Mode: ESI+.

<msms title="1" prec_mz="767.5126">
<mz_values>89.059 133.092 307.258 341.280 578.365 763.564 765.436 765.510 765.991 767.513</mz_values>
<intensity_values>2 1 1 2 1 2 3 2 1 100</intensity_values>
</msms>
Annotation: Best ion formula, uncertain: C37H76NaO14+. Another ion of the same compound would help confirm this. Observed at 6.0 min.

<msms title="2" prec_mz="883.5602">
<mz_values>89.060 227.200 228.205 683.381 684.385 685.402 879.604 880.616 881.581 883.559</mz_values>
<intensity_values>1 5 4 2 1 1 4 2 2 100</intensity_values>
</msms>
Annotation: Composition C42H84NaO17+; not identified further. Another ion of the same compound would help confirm this. Observed at 6.1 min.

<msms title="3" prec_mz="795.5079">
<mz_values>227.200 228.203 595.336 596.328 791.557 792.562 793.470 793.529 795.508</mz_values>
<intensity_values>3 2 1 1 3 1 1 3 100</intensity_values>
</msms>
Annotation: Composition C38H76NaO15+; not identified further. Another ion of the same compound would help confirm this. Observed at 6.1 min.

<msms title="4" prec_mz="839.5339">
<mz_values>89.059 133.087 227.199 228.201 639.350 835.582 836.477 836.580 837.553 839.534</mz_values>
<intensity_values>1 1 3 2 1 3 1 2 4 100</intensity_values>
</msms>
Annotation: Best ion formula, uncertain: C40H80NaO16+. Another ion of the same compound would help confirm this. Observed at 6.1 min.

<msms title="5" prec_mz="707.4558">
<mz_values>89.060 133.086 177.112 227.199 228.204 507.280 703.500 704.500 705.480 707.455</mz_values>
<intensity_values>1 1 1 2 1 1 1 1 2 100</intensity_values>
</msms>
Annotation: Best ion formula, uncertain: C34H68NaO13+. Observed at 6.1 min.

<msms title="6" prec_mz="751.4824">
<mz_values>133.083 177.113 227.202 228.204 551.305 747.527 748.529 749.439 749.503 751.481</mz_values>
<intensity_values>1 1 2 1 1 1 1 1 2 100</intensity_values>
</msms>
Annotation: Best ion formula, uncertain: C36H72NaO14+. Observed at 6.1 min.

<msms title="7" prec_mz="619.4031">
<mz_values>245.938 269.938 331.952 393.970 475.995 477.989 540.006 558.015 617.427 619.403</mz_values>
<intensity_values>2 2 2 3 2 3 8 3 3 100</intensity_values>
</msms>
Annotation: Best ion formula, uncertain: C30H60NaO11+. This scan alone may not settle the call. Observed at 6.1 min.

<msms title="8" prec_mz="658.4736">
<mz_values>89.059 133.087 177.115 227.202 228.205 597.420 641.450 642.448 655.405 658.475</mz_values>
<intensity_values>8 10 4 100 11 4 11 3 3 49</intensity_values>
<label>"C4H9O2+" "" "" "C14H27O2+" "" "" "C32H65O12+ (NH3 lost)" "" "" "precursor"</label>
</msms>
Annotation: Likely CCCCCCCCCCCC(=O)OCCOCCOCCOCCOCCOCCOCCOCCOCCOCCO or a close isomer (C32H64O12, [M+NH4]+). Observed at 6.1 min.
Possible structures for C32H64O12 [M+NH4]+ (probability): CCCCCCCCCCCC(=O)OCCOCCOCCOCCOCCOCCOCCOCCOCCOCCO: 0.71; none of these: 0.29

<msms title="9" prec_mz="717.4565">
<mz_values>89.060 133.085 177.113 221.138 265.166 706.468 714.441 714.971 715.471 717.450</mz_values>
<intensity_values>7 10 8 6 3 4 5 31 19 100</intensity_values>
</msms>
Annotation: Fragments with one fitting formula: 89.060 C4H9O2+. Often a marker: 89.060 (polyethylene glycol unit); isomers are possible. No confident formula. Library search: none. Observed at 6.2 min.

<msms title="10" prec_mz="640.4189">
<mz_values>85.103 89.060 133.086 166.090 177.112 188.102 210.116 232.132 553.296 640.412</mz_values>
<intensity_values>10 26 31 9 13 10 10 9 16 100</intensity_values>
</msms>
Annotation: Fragments with one fitting formula: 89.060 C4H9O2+. Often a marker: 89.060 (polyethylene glycol unit); isomers are possible. No confident formula. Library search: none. Observed at 6.2 min.

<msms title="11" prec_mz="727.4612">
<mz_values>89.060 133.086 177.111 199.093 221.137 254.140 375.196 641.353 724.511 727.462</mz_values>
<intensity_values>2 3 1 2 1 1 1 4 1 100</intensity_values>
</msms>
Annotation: Best ion formula, uncertain: C39H67O12+. This scan alone may not settle the call. Observed at 6.2 min.

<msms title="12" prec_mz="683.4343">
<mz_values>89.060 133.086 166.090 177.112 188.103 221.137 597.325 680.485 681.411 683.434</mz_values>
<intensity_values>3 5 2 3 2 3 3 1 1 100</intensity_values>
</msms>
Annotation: Best ion formula, uncertain: C37H63O11+. This scan alone may not settle the call. Observed at 6.2 min.

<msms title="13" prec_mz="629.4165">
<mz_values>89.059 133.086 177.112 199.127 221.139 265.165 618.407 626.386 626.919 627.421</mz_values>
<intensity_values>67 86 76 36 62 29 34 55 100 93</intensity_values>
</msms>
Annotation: Fragments with one fitting formula: 89.059 C4H9O2+. Often a marker: 89.059 (polyethylene glycol unit); isomers are possible. No confident formula. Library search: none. Observed at 6.2 min.

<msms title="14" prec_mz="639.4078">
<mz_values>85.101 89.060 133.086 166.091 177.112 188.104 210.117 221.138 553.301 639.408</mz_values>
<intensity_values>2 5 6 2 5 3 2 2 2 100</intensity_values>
<label>"C6H13+" "C4H9O2+" "" "" "" "" "" "C10H21O5+" "" "precursor"</label>
</msms>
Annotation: Tentatively Nonoxynol-9, CCCCCCCCCc1ccc(OCCOCCOCCOCCOCCOCCOCCOCCOCCO)cc1 (C33H60O10, [M+Na]+). This scan alone may not settle the call. Observed at 6.2 min.
Possible structures for C33H60O10 [M+Na]+ (probability): Nonoxynol-9, CCCCCCCCCc1ccc(OCCOCCOCCOCCOCCOCCOCCOCCOCCO)cc1: 0.52; none of these: 0.48

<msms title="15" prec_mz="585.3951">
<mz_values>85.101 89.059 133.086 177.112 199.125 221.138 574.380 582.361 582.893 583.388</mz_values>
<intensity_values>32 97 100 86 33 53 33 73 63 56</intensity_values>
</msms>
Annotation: Fragments with one fitting formula: 89.059 C4H9O2+, 85.101 C6H13+. Often a marker: 89.059 (polyethylene glycol unit); isomers are possible. No confident formula. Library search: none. Observed at 6.2 min.

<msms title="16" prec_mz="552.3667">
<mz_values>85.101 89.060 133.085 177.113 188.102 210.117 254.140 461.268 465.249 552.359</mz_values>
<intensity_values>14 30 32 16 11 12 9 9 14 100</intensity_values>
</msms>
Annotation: Fragments with one fitting formula: 89.060 C4H9O2+, 85.101 C6H13+. Often a marker: 89.060 (polyethylene glycol unit); isomers are possible. No confident formula. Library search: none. Observed at 6.2 min.

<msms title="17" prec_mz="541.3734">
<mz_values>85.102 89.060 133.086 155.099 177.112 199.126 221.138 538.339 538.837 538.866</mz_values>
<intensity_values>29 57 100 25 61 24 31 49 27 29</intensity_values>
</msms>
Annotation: Fragments with one fitting formula: 89.060 C4H9O2+. Often a marker: 89.060 (polyethylene glycol unit); isomers are possible. Tentative formulas, best first: C30H53O8+ (score 0.23, explains 41%). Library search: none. Observed at 6.3 min.

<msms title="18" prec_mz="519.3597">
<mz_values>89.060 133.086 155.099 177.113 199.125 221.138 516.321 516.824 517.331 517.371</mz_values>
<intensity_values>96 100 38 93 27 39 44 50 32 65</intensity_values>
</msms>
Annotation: Fragments with one fitting formula: 89.060 C4H9O2+. Often a marker: 89.060 (polyethylene glycol unit); isomers are possible. No confident formula. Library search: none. Observed at 6.3 min.

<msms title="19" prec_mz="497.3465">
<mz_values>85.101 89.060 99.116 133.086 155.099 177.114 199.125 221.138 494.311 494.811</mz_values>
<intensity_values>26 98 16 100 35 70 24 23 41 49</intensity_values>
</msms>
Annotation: Fragments with one fitting formula: 89.060 C4H9O2+. Often a marker: 89.060 (polyethylene glycol unit); isomers are possible. No confident formula. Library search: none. Observed at 6.3 min.

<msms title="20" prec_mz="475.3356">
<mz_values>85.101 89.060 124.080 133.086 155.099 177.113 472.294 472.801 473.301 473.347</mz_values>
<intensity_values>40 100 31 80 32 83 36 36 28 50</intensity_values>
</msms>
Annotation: Fragments with one fitting formula: 89.060 C4H9O2+, 85.101 C6H13+. Often a marker: 89.060 (polyethylene glycol unit); isomers are possible. No confident formula. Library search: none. Observed at 6.3 min.

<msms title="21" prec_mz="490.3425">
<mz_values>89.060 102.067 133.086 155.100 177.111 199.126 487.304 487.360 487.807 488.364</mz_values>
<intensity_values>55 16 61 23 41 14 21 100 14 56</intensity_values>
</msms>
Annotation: Fragments with one fitting formula: 89.060 C4H9O2+. Often a marker: 89.060 (polyethylene glycol unit); isomers are possible. No confident formula. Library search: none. Observed at 6.3 min.

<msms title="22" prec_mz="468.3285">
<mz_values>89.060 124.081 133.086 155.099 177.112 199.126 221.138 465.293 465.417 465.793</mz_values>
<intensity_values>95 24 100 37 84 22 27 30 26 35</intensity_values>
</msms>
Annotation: Fragments with one fitting formula: 89.060 C4H9O2+. Often a marker: 89.060 (polyethylene glycol unit); isomers are possible. No confident formula. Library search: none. Observed at 6.3 min.

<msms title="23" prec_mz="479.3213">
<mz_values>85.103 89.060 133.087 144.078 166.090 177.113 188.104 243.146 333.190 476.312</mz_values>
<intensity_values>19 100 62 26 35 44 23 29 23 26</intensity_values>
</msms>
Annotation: Fragments with one fitting formula: 89.060 C4H9O2+. Often a marker: 89.060 (polyethylene glycol unit); isomers are possible. No confident formula. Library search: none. Observed at 6.3 min.

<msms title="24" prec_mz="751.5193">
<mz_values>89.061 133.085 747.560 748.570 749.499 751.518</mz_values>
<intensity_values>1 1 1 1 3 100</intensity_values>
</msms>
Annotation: Best ion formula, uncertain: C43H77O6P2+. This scan alone may not settle the call. Observed at 6.3 min.

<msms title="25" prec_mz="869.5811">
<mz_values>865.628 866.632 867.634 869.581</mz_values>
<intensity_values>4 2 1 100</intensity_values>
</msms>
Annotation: Best ion formula, uncertain: C42H86NaO16+. Another ion of the same compound would help confirm this. Observed at 6.3 min.

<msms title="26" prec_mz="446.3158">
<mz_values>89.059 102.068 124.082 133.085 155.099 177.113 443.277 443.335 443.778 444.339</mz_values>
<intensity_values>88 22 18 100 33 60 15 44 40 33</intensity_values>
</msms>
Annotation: No confident formula. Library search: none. Observed at 6.3 min.

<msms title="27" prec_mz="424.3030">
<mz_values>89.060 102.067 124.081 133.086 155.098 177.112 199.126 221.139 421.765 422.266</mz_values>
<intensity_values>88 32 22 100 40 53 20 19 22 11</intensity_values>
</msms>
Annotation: Fragments with one fitting formula: 89.060 C4H9O2+. Often a marker: 89.060 (polyethylene glycol unit); isomers are possible. No confident formula. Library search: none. Observed at 6.3 min.

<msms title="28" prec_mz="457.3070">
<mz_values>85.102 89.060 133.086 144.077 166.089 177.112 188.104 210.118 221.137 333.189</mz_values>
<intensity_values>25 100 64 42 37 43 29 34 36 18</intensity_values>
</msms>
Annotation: Fragments with one fitting formula: 144.077 C5H10N3O2+, 89.060 C4H9O2+. Often a marker: 89.060 (polyethylene glycol unit); isomers are possible. No confident formula. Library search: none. Observed at 6.3 min.

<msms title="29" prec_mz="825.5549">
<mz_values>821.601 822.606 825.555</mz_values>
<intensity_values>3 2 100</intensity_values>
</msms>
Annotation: Best ion formula, uncertain: C40H82NaO15+. Another ion of the same compound would help confirm this. Observed at 6.4 min.

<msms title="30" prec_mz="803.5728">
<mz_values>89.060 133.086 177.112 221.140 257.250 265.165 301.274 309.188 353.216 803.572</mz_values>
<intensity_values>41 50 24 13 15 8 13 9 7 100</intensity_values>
<label>"C4H9O2+" "" "" "" "" "C12H25O6+" "C18H37O3+" "" "" "precursor"</label>
</msms>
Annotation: Tentatively CCCCCCCCCCCCOCCOCCOCCOCCOCCOCCOCCOCCOCCOCCOCCOCCOCCOCCO or a related isomer (C40H82O15, [M+H]+). Observed at 6.4 min.
Possible structures for C40H82O15 [M+H]+ (probability): CCCCCCCCCCCCOCCOCCOCCOCCOCCOCCOCCOCCOCCOCCOCCOCCOCCOCCO: 0.38; none of these: 0.62

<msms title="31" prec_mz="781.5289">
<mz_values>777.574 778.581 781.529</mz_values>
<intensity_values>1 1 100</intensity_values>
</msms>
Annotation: Best ion formula, uncertain: C38H78NaO14+. Another ion of the same compound would help confirm this. Observed at 6.4 min.

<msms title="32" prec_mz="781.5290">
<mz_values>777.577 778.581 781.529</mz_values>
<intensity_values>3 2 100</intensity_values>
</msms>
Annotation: Best ion formula, uncertain: C38H78NaO14+. Another ion of the same compound would help confirm this. Observed at 6.4 min.

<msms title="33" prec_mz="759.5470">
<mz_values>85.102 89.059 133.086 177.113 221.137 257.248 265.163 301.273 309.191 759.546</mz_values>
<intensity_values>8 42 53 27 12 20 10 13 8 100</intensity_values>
<label>"C6H13+" "C4H9O2+" "" "" "" "C16H33O2+" "" "C18H37O3+" "C14H29O7+" "precursor"</label>
</msms>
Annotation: Tentatively CCCCCCCCCCCCOCCOCCOCCOCCOCCOCCOCCOCCOCCOCCOCCOCCOCCO or a related isomer (C38H78O14, [M+H]+). Observed at 6.4 min.
Possible structures for C38H78O14 [M+H]+ (probability): CCCCCCCCCCCCOCCOCCOCCOCCOCCOCCOCCOCCOCCOCCOCCOCCOCCO: 0.38; none of these: 0.62

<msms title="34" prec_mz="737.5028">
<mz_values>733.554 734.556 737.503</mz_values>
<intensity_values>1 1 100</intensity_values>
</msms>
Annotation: Best ion formula, uncertain: C36H74NaO13+. This scan alone may not settle the call. Observed at 6.4 min.
